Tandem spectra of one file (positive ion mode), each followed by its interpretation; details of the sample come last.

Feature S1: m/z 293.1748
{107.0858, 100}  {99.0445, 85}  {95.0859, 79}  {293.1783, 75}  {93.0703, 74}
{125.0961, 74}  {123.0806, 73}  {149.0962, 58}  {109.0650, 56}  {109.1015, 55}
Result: Candidate ion formulas, none certain: C17H25O4+, score 0.82. The first would be C17H24O4 as [M+H]+. Under C17H25O4+: main product ions: 149.0962 C10H13O+, 109.1015 C8H13+, 109.0650 C7H9O+, 107.0858 C8H11+, 99.0445 C5H7O2+, 95.0859 C7H11+, 93.0703 C7H9+. It comes off at 3.1 min.

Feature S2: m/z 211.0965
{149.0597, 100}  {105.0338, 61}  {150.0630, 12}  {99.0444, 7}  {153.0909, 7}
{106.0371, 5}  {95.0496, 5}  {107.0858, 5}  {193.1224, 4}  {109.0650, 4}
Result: [M+H]+ of C11H14O4, probably 2-(2-Hydroxyethoxy)ethyl benzoate, O=C(OCCOCCO)c1ccccc1. (p = 0.73). It comes off at 3.1 min.
Peak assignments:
  95.0496: C6H7O+
  99.0444: C5H7O2+
  105.0338: C7H5O+ benzoyl
  107.0858: C8H11+
  149.0597: C9H9O2+ loss of C2H6O2
  153.0909: C9H13O2+ loss of C2H2O2
Structure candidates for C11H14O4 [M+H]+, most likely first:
  2-(2-Hydroxyethoxy)ethyl benzoate, O=C(OCCOCCO)c1ccccc1 73%
  not listed 27%

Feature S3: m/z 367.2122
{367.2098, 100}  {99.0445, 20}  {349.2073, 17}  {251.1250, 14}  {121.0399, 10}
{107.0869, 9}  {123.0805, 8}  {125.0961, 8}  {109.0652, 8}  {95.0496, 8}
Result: Tentative composition C20H31O6+. A better scan would help confirm this. It comes off at 3.1 min.

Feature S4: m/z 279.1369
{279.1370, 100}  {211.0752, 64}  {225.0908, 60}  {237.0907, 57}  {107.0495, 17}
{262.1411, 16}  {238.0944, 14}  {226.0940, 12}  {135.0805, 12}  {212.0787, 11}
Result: [M+H]+ of C19H18O2; a weak lead is Oc1ccc2cc1Oc1ccc(cc1)CCC=CC=CC2 or something close to it. (p = 0.51). It comes off at 3.1 min.
Peak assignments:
  107.0495: C7H7O+
  211.0752: C14H11O2+ loss of C5H8
  225.0908: C15H13O2+ loss of C4H6
  237.0907: C16H13O2+ loss of C3H6
  279.1370: C19H19O2+ (precursor)
Structure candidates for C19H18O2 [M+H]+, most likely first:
  Oc1ccc2cc1Oc1ccc(cc1)CCC=CC=CC2 41%
  Oc1ccc2cc1-c1cc(ccc1O)CCC=CC=CC2 3%
  not listed 56%

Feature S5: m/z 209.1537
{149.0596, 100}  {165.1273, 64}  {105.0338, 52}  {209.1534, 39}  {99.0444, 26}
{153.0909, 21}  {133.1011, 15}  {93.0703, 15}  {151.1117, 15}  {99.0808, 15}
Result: Ion C13H21O2+, likely [M+H]+ of C13H20O2; structure open. (p = 0.88). It comes off at 3.1 min.
Peak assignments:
  93.0703: C7H9+
  99.0444: C5H7O2+
  99.0808: C6H11O+
  105.0338: C7H5O+
  133.1011: C10H13+ loss of C3H8O2
  151.1117: C10H15O+ loss of C3H6O
  153.0909: C9H13O2+ loss of C4H8
  165.1273: C11H17O+ loss of C2H4O
  209.1534: C13H21O2+ (precursor)

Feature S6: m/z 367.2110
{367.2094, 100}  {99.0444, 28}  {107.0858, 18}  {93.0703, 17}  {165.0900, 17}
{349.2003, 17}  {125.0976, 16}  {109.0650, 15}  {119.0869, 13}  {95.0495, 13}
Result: Mass differences fit H2O to 349.2003. Candidate ion formulas, none certain: C20H31O6+, score 0.86. Under C20H31O6+: fragment formulas: 349.2003 C20H29O5+, 109.0650 C7H9O+, 107.0858 C8H11+, 99.0444 C5H7O2+, 95.0495 C6H7O+, 93.0703 C7H9+. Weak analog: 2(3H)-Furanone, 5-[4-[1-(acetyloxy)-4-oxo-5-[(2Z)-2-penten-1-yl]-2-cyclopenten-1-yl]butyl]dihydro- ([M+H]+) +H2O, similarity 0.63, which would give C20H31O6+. It comes off at 3.2 min.

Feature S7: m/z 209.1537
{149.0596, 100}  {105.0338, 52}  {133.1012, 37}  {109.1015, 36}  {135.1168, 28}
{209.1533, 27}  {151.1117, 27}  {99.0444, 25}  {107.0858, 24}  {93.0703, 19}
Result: Ion C13H21O2+, likely [M+H]+ of C13H20O2; structure open. (p = 0.84). It comes off at 3.3 min.
Peak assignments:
  93.0703: C7H9+
  99.0444: C5H7O2+
  105.0338: C7H5O+
  107.0858: C8H11+
  109.1015: C8H13+
  133.1012: C10H13+ loss of C3H8O2
  135.1168: C10H15+ loss of C3H6O2
  151.1117: C10H15O+ loss of C3H6O
  209.1533: C13H21O2+ (precursor)
Structure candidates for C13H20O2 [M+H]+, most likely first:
  CC(=O)C=CC12OC1(C)CCCC2(C)C 10%
  CC1=CC(=O)CC(C)(C)C1C=CC(C)O 6%
  not listed 84%

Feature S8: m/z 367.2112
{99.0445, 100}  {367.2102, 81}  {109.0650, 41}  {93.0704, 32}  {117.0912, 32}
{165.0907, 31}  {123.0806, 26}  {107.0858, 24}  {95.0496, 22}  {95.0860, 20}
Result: Ion formula C20H31O6+; adduct and structure open. A better scan would help confirm this. (p = 0.90). It comes off at 3.3 min.
Peak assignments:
  93.0704: C7H9+
  95.0496: C6H7O+
  95.0860: C7H11+
  99.0445: C5H7O2+
  107.0858: C8H11+
  109.0650: C7H9O+
  117.0912: C6H13O2+
  165.0907: C10H13O2+
  367.2102: C20H31O6+ (precursor)

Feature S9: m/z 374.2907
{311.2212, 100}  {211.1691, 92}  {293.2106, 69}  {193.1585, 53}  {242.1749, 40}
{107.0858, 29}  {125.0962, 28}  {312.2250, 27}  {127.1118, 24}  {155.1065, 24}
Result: Tentative composition C20H40NO5+. A better scan would help confirm this. (p = 0.85). It comes off at 3.3 min.
Peak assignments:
  107.0858: C8H11+
  127.1118: C8H15O+
  155.1065: C9H15O2+
  193.1585: C13H21O+
  211.1691: C13H23O2+
  242.1749: C13H24NO3+
  293.2106: C18H29O3+ loss of C2H11NO2
  311.2212: C18H31O4+ loss of C2H9NO

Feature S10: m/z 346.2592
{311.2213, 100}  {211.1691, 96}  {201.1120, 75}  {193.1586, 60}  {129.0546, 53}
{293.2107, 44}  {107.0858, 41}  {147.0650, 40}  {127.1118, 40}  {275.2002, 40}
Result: Ion C18H36NO5+, likely [M+NH4]+ of C18H32O5; structure open. A better scan would help confirm this. (p = 0.92). It comes off at 3.4 min.
Peak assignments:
  107.0858: C8H11+
  127.1118: C8H15O+
  129.0546: C6H9O3+
  147.0650: C6H11O4+
  201.1120: C10H17O4+
  211.1691: C13H23O2+
  275.2002: C18H27O2+ loss of H9NO3
  293.2107: C18H29O3+ loss of 2 H2O + NH3
  311.2213: C18H31O4+ loss of H2O + NH3

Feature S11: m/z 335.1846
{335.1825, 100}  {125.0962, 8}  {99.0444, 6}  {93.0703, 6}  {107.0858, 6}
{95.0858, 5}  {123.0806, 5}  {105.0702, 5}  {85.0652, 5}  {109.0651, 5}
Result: Ion C17H28NaO5+, likely [M+Na]+ of C17H28O5; structure open. A better scan would help confirm this. (p = 0.74). It comes off at 3.4 min.
Peak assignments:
  85.0652: C5H9O+
  93.0703: C7H9+
  95.0858: C7H11+
  99.0444: C5H7O2+
  105.0702: C8H9+
  107.0858: C8H11+
  109.0651: C7H9O+
  335.1825: C17H28NaO5+ (precursor)

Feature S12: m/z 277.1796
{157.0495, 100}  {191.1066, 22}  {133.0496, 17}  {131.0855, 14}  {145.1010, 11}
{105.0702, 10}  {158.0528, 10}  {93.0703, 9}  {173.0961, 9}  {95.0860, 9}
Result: Ion formula C17H25O3+; adduct and structure open. Much of the strong signal is not assigned to this ion. It comes off at 3.5 min.

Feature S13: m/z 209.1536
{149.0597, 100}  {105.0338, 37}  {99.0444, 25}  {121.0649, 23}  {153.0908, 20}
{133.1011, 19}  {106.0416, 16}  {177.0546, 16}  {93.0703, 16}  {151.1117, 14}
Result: Ion C13H21O2+, likely [M+H]+ of C13H20O2; structure open. (p = 0.92). It comes off at 3.5 min.
Peak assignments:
  93.0703: C7H9+
  99.0444: C5H7O2+
  105.0338: C7H5O+
  106.0416: C7H6O+•
  121.0649: C8H9O+ loss of C5H12O
  133.1011: C10H13+ loss of C3H8O2
  151.1117: C10H15O+ loss of C3H6O
  153.0908: C9H13O2+ loss of C4H8

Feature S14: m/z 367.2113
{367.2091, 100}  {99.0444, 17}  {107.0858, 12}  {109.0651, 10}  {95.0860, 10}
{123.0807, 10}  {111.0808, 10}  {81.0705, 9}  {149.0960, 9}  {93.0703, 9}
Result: Candidate ion formulas, none certain: C20H31O6+, score 0.76. Under C20H31O6+: assigned ions: 149.0960 C10H13O+, 111.0808 C7H11O+, 109.0651 C7H9O+, 107.0858 C8H11+, 99.0444 C5H7O2+, 95.0860 C7H11+, 93.0703 C7H9+, 81.0705 C6H9+. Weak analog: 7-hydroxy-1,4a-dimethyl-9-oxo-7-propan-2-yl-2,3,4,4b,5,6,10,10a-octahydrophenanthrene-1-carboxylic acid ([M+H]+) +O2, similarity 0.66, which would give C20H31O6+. It comes off at 3.5 min.

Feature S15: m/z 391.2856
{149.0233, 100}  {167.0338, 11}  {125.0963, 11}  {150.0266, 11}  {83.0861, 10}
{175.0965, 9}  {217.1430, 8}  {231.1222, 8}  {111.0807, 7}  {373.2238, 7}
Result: Tentative composition C24H39O4+. Likely class: Benzene and substituted derivatives. (p = 0.86). It comes off at 3.5 min.
Peak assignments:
  83.0861: C6H11+
  111.0807: C7H11O+
  149.0233: C8H5O3+
  167.0338: C8H7O4+
  175.0965: C8H15O4+
  217.1430: C11H21O4+

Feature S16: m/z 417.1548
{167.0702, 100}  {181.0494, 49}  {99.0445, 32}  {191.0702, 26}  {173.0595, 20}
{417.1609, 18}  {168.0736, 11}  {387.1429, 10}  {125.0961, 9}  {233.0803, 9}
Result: Ion C22H25O8+, likely [M+H]+ of C22H24O8; structure open. (p = 0.79). It comes off at 3.6 min.
Peak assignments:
  99.0445: C5H7O2+
  167.0702: C9H11O3+
  173.0595: C11H9O2+
  181.0494: C9H9O4+
  191.0702: C11H11O3+
  233.0803: C13H13O4+
  387.1429: C21H23O7+ loss of CH2O
Structure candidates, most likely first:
  COc1cc(C2OCC3C(c4cc(OC)c5c(c4)OCO5)OCC23)cc(OC)c1O as [M+H]+ 7%
  COc1cc(C2OCC3C(c4cc(OC)c(O)c(OC)c4)OCC23)cc(C=O)c1O as [M+H]+ 4%
  Ciwujiatone, COc1cc(C(=O)C2COC(c3cc(OC)c(O)c(OC)c3)C2CO)cc(OC)c1O as [M+H-H2O]+ 4%
  1-Acetoxypinoresinol, COc1cc(C2OCC3(OC(C)=O)C(c4ccc(O)c(OC)c4)OCC23)ccc1O as [M+H]+ 4%
  not listed 81%

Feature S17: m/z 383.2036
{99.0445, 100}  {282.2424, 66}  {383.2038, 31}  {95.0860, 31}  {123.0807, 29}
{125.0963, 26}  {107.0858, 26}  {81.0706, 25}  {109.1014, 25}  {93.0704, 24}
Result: Tentative composition C18H32NaO7+. This ion alone may not settle the call. (p = 0.67). It comes off at 3.6 min.
Peak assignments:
  81.0706: C6H9+
  93.0704: C7H9+
  95.0860: C7H11+
  99.0445: C5H7O2+
  107.0858: C8H11+
  109.1014: C8H13+
  383.2038: C18H32NaO7+ (precursor)

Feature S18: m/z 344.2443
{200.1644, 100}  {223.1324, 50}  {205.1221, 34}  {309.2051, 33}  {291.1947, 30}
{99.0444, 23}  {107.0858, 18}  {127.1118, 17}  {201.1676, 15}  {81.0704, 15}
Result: Tentative composition C18H34NO5+. A better scan would help confirm this. (p = 0.84). It comes off at 3.7 min.
Peak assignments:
  81.0704: C6H9+
  99.0444: C5H7O2+
  107.0858: C8H11+
  127.1118: C8H15O+
  200.1644: C11H22NO2+
  291.1947: C18H27O3+ loss of 2 H2O + NH3
  309.2051: C18H29O4+ loss of H2O + NH3

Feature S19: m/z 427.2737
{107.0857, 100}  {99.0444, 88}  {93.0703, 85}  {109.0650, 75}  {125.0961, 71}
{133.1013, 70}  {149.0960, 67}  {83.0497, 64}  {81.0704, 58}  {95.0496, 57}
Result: Small ions: 133.1013 C10H13+, 109.0650 C7H9O+, 107.0857 C8H11+, 99.0444 C5H7O2+, 95.0496 C6H7O+, 93.0703 C7H9+, 83.0497 C5H7O+, 81.0704 C6H9+. Candidate ion formulas, none certain: C21H39N4O3S+, score 0.17. It comes off at 3.7 min.

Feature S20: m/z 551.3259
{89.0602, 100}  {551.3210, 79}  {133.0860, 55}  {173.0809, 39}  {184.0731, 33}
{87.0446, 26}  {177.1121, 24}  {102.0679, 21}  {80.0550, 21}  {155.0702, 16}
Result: Small ions: 133.0860 C6H13O3+, 89.0602 C4H9O2+, 87.0446 C4H7O2+. It comes off at 3.7 min.

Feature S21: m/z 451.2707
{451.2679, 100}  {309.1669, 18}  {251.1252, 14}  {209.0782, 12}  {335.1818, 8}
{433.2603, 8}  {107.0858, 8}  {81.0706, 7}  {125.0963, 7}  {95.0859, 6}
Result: Mass differences fit H2O to 433.2603. Small ions: 107.0858 C8H11+, 95.0859 C7H11+, 81.0706 C6H9+. It comes off at 3.7 min.

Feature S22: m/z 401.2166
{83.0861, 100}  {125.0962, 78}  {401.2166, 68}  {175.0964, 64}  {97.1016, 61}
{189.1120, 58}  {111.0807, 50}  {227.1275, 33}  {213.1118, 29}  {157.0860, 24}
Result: Tentative composition C20H33O8+. (p = 0.70). It comes off at 3.8 min.
Peak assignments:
  83.0861: C6H11+
  97.1016: C7H13+
  111.0807: C7H11O+
  157.0860: C8H13O3+
  175.0964: C8H15O4+
  189.1120: C9H17O4+
  213.1118: C11H17O4+
  227.1275: C12H19O4+
  401.2166: C20H33O8+ (precursor)

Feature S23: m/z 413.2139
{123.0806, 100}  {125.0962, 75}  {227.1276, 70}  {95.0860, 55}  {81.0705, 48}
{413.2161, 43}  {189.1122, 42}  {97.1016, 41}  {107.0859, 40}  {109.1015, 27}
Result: Tentative composition C19H34NaO8+. This ion alone may not settle the call. (p = 0.55). It comes off at 3.8 min.
Peak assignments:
  81.0705: C6H9+
  95.0860: C7H11+
  97.1016: C7H13+
  107.0859: C8H11+
  109.1015: C8H13+
  189.1122: C9H17O4+
  227.1276: C12H19O4+
  413.2161: C19H34NaO8+ (precursor)

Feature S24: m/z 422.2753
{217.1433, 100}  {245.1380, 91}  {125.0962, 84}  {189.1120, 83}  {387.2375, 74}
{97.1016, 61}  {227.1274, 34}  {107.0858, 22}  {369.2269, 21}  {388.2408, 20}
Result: Tentative composition C20H40NO8+. It comes off at 3.8 min.
Peak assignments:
  97.1016: C7H13+
  107.0858: C8H11+
  189.1120: C9H17O4+
  217.1433: C11H21O4+
  227.1274: C12H19O4+
  245.1380: C12H21O5+
  369.2269: C20H33O6+ loss of 2 H2O + NH3
  387.2375: C20H35O7+ loss of H2O + NH3

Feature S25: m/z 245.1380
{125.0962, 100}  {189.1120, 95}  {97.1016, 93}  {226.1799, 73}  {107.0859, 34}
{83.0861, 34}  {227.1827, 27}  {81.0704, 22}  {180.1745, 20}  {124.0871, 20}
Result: Mass differences fit C6H10O5 to 83.0861. Candidate ion formulas, none certain: C12H21O5+, score 0.82. The first would be C12H20O5 as [M+H]+. Under C12H21O5+: assigned ions: 189.1120 C9H17O4+, 107.0859 C8H11+, 97.1016 C7H13+, 83.0861 C6H11+, 81.0704 C6H9+. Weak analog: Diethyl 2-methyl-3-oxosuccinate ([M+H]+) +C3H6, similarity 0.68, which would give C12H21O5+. It comes off at 3.8 min.

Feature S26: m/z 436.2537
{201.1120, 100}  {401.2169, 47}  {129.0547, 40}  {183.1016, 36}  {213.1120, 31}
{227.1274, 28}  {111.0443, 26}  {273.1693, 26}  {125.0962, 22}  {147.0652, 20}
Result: Tentatively (AA-BD)2 linear, O=C(O)CCCCC(=O)OCCCCOC(=O)CCCCC(=O)OCCCCO (C20H34O9, [M+NH4]+). (p = 0.58). It comes off at 3.9 min.
Peak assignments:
  111.0443: C6H7O2+
  129.0547: C6H9O3+
  147.0652: C6H11O4+
  183.1016: C10H15O3+
  201.1120: C10H17O4+
  213.1120: C11H17O4+
  227.1274: C12H19O4+
  273.1693: C14H25O5+
  401.2169: C20H33O8+ loss of H2O + NH3
Structure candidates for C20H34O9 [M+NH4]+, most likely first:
  (AA-BD)2 linear, O=C(O)CCCCC(=O)OCCCCOC(=O)CCCCC(=O)OCCCCO 58%
  not listed 42%

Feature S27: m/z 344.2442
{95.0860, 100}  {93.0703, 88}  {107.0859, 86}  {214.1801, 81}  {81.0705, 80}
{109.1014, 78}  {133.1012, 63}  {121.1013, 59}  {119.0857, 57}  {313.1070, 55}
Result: Tentative composition C18H34NO5+. A better scan would help confirm this. (p = 0.80). It comes off at 3.9 min.
Peak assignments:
  81.0705: C6H9+
  93.0703: C7H9+
  95.0860: C7H11+
  107.0859: C8H11+
  109.1014: C8H13+
  119.0857: C9H11+
  133.1012: C10H13+
  214.1801: C12H24NO2+

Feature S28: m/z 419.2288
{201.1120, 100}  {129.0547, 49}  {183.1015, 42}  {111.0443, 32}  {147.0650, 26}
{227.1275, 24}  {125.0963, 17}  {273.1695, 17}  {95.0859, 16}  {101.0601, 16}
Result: Tentative composition C20H35O9+. It comes off at 3.9 min.
Peak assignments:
  95.0859: C7H11+
  101.0601: C5H9O2+
  111.0443: C6H7O2+
  129.0547: C6H9O3+
  147.0650: C6H11O4+
  183.1015: C10H15O3+
  201.1120: C10H17O4+
  227.1275: C12H19O4+
  273.1695: C14H25O5+

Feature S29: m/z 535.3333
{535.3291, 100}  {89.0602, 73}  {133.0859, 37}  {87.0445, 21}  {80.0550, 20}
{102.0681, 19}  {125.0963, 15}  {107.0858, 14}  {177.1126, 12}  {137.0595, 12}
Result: Small ions: 107.0858 C8H11+, 89.0602 C4H9O2+, 87.0445 C4H7O2+. It comes off at 3.9 min.

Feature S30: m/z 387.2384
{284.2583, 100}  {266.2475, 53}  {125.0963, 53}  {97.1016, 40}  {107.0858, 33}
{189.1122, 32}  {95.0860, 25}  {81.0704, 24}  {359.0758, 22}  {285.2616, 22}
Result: Ion formula C20H35O7+; adduct and structure open. A better scan would help confirm this. (p = 0.94). It comes off at 3.9 min.
Peak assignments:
  81.0704: C6H9+
  95.0860: C7H11+
  97.1016: C7H13+
  107.0858: C8H11+
  189.1122: C9H17O4+

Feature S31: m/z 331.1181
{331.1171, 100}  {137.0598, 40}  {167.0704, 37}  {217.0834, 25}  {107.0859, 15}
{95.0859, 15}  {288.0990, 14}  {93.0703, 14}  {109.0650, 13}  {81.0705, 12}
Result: Ion C18H19O6+, likely [M+H]+ of C18H18O6; structure open. (p = 0.79). It comes off at 3.9 min.
Peak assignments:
  81.0705: C6H9+
  93.0703: C7H9+
  95.0859: C7H11+
  107.0859: C8H11+
  109.0650: C7H9O+
  137.0598: C8H9O2+
  167.0704: C9H11O3+
  288.0990: C16H16O5+•
  331.1171: C18H19O6+ (precursor)

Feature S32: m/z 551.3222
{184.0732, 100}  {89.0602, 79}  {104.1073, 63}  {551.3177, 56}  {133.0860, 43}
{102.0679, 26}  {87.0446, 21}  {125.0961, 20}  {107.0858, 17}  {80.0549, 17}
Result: Small ions: 133.0860 C6H13O3+, 107.0858 C8H11+, 104.1073 C5H14NO+, 89.0602 C4H9O2+, 87.0446 C4H7O2+. It comes off at 4.0 min.

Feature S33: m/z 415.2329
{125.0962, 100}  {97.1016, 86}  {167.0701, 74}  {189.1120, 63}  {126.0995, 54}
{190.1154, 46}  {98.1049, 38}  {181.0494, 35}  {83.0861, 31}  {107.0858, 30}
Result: Tentative composition C21H35O8+. (p = 0.67). It comes off at 4.0 min.
Peak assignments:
  83.0861: C6H11+
  97.1016: C7H13+
  107.0858: C8H11+
  167.0701: C9H11O3+
  181.0494: C9H9O4+
  189.1120: C9H17O4+

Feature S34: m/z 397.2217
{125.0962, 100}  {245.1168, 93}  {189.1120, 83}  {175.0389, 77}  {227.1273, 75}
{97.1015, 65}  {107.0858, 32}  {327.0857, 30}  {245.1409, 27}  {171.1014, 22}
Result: Candidate ion formulas, none certain: C21H33O7+, score 0.54. Under C21H33O7+: peaks explained: 227.1273 C12H19O4+, 189.1120 C9H17O4+, 175.0389 C10H7O3+, 171.1014 C9H15O3+, 107.0858 C8H11+, 97.1015 C7H13+. It comes off at 4.0 min.

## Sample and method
Listed for the study as a whole: Homo sapiens, environmental samples
MS platform: Orbitrap (Q-Exactive)
Preparation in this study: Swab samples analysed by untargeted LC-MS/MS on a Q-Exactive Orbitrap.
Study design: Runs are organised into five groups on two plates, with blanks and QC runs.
Material: swab
